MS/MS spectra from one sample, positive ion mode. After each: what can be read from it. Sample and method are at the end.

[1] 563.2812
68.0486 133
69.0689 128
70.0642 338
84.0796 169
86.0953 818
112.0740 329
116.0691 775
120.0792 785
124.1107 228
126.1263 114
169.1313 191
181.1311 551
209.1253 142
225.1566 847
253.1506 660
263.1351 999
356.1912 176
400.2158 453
No confident formula. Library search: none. RT 5.5 min.

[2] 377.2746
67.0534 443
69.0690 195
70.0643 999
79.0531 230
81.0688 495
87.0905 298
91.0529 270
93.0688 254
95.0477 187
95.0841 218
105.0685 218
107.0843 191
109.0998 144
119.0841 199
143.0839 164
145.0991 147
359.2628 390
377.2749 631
Precursor loses H2O to 359.2628. By mass alone: 67.0534 C5H7+. No confident formula. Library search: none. RT 5.5 min.

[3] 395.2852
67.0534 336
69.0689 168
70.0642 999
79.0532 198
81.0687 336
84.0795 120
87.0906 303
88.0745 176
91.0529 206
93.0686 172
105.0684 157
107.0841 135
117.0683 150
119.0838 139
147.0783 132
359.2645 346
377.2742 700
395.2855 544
Precursor loses H2O to 377.2742, 2 H2O to 359.2645. By mass alone: 67.0534 C5H7+. No confident formula. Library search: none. RT 5.5 min.

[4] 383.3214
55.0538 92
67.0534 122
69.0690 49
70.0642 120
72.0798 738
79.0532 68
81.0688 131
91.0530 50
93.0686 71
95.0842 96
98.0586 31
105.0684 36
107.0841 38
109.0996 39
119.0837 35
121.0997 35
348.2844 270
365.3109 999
Precursor loses H2O to 365.3109, H2O + NH3 to 348.2844. By mass alone: 67.0534 C5H7+, 55.0538 C4H7+. No confident formula. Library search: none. RT 5.5 min.

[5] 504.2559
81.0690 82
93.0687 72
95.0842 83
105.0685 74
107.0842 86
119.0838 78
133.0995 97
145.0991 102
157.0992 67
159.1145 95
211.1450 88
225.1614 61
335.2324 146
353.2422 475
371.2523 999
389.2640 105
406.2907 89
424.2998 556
Precursor loses SO3 to 424.2998. No confident formula. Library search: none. RT 5.5 min.

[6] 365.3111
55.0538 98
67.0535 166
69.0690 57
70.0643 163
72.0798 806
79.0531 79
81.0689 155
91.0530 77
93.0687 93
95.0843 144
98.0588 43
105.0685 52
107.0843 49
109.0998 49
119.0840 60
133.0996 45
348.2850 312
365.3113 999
Precursor loses NH3 to 348.2850. By mass alone: 67.0535 C5H7+, 55.0538 C4H7+. No confident formula. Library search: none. RT 5.5 min.

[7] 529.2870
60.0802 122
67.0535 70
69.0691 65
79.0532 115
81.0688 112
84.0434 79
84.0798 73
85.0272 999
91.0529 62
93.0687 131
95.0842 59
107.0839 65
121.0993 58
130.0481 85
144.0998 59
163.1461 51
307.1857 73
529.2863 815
By mass alone: 69.0691 C5H9+, 67.0535 C5H7+, 60.0802 C3H10N+. No confident formula. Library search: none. RT 5.5 min.

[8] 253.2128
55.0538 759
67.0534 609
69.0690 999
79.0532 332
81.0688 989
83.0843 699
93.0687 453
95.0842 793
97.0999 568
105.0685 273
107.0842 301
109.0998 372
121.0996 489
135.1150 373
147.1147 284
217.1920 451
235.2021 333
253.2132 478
Precursor loses H2O to 235.2021, 2 H2O to 217.1920. No confident formula. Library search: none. RT 5.6 min.

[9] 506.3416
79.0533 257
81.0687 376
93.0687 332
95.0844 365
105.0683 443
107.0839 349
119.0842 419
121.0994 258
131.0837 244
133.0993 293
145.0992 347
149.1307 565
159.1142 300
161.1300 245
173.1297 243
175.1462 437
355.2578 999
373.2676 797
No confident formula. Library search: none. RT 5.6 min.

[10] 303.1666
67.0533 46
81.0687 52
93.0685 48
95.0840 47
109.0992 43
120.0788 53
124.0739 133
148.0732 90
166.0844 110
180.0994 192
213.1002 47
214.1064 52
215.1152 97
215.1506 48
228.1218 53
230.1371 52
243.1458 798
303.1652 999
Tentative composition C12H23N4O5+. The call may need more than this one scan. Estimated probability 0.59. RT 5.6 min.
Fragment ions: m/z 303.1652 precursor | m/z 243.1458 C10H19N4O3+ loss of C2H4O2 | m/z 215.1506 C9H19N4O2+ loss of C3H4O3 | m/z 124.0739 C5H8N4+• | m/z 67.0533 C5H7+

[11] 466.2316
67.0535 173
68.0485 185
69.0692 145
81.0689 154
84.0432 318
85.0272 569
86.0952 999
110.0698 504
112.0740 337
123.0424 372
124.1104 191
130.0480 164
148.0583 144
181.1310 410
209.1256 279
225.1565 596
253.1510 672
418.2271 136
Precursor loses CH4S to 418.2271. By mass alone: 69.0692 C5H9+, 67.0535 C5H7+. No confident formula. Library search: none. RT 5.6 min.

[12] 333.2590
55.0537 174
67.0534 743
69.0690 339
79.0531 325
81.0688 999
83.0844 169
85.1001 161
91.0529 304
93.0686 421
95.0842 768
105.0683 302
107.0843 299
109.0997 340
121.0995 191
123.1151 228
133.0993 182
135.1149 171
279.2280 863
Precursor loses 3 H2O to 279.2280. By mass alone: 55.0537 C4H7+. No confident formula. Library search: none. RT 5.6 min.

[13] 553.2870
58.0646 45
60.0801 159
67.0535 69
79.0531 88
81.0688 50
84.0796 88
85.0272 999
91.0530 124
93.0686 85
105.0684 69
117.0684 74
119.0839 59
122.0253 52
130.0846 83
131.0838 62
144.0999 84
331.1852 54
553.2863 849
By mass alone: 67.0535 C5H7+, 60.0801 C3H10N+. No confident formula. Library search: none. RT 5.6 min.

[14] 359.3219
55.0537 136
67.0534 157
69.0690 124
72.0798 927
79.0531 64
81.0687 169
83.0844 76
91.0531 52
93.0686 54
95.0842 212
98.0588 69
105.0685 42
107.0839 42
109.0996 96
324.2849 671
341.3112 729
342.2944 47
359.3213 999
Precursor loses H2O to 341.3112, H2O + NH3 to 324.2849. By mass alone: 67.0534 C5H7+, 55.0537 C4H7+. No confident formula. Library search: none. RT 5.6 min.

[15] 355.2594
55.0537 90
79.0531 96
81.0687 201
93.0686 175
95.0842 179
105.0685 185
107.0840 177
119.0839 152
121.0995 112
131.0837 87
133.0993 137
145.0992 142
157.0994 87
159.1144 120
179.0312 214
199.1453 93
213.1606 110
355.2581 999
By mass alone: 55.0537 C4H7+. No confident formula. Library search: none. RT 5.6 min.

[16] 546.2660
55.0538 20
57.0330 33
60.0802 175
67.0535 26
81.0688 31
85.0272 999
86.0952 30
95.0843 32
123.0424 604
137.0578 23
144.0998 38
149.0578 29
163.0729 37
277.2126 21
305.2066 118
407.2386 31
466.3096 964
Precursor loses SO3 to 466.3096. By mass alone: 60.0802 C3H10N+. No confident formula. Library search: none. RT 5.6 min.

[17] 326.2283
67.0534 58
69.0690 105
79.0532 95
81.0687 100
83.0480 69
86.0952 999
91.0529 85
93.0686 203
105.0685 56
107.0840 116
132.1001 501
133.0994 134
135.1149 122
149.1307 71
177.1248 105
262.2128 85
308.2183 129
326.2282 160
Precursor loses H2O to 308.2183. By mass alone: 67.0534 C5H7+. No confident formula. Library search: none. RT 5.6 min.

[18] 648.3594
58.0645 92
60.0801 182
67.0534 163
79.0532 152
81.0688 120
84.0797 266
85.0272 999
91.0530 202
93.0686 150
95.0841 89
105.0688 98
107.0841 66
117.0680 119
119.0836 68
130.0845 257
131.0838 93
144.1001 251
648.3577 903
By mass alone: 60.0801 C3H10N+, 58.0645 C3H8N+. No confident formula. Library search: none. RT 5.6 min.

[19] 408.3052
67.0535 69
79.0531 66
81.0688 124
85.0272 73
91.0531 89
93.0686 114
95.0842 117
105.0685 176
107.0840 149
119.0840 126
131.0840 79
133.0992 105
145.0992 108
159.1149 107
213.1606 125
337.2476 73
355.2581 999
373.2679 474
Precursor loses H2O + NH3 to 373.2679. By mass alone: 67.0535 C5H7+. No confident formula. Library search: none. RT 5.7 min.

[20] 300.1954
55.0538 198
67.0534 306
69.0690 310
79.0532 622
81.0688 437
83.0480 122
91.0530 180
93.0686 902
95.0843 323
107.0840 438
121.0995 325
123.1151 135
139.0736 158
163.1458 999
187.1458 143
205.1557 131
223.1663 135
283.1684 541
Precursor loses NH3 to 283.1684. By mass alone: 55.0538 C4H7+. No confident formula. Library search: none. RT 5.7 min.

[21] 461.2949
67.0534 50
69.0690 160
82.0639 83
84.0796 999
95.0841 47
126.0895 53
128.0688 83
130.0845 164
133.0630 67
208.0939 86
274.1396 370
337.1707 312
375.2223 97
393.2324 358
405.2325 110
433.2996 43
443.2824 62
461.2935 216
Precursor loses C4H8 to 405.2325, C5H8 to 393.2324. No confident formula. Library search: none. RT 5.7 min.

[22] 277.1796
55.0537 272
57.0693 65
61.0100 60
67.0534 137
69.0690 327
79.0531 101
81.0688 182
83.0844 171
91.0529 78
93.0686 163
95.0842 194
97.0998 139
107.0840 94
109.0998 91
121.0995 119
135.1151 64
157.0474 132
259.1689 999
Precursor loses H2O to 259.1689. By mass alone: 67.0534 C5H7+, 57.0693 C4H9+, 55.0537 C4H7+. No confident formula. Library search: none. RT 5.7 min.

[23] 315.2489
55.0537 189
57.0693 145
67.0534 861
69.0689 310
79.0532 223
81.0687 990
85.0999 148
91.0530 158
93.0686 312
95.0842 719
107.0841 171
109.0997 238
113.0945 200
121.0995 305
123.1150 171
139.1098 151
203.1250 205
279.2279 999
Precursor loses 2 H2O to 279.2279. By mass alone: 57.0693 C4H9+, 55.0537 C4H7+. No confident formula. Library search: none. RT 5.7 min.

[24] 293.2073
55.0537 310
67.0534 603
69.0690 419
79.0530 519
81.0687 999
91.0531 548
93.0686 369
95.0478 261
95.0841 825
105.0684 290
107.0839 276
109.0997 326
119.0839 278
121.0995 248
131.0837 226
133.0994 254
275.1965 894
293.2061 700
Precursor loses H2O to 275.1965. By mass alone: 55.0537 C4H7+. No confident formula. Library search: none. RT 5.7 min.

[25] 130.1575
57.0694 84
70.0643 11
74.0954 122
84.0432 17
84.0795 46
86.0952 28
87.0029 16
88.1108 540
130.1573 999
Precursor loses C3H6 to 88.1108, C4H8 to 74.0954. By mass alone: 57.0694 C4H9+. No confident formula. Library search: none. RT 5.7 min.

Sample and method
Organism or sample type: Mus musculus
MS platform: Q Exactive
Study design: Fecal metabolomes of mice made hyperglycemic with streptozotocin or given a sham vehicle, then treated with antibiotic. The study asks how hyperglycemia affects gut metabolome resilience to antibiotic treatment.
Material: feces
Method: Q Exactive
Strain: C57BL/6J
Study: Hyperglycemic Gut Antibiotic Resilience
MassIVE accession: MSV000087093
